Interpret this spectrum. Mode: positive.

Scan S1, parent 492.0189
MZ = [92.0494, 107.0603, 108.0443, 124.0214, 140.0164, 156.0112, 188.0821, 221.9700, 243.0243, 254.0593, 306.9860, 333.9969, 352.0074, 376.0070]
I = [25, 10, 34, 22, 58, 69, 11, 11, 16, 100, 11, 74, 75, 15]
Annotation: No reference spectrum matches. Formula candidates: C15H14N3O14S+ (100% of fragment height). Fragments with one fitting formula: 108.0443 C6H6NO+, 107.0603 C6H7N2+, 92.0494 C6H6N+. Retention time: 394 s. Energy setting: 35.

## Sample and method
Organism or sample type: Homo sapiens
Mass spectrometer: Thermo Orbitrap Fusion Lumos Tribrid
Treatment: CD19 CAR T cell therapy
Material: bone marrow serum
Method: reversed-phase positive
Clinical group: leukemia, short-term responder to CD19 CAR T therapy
Time: day 28 after CAR T infusion
Run details: outcome: Short term responders
Study: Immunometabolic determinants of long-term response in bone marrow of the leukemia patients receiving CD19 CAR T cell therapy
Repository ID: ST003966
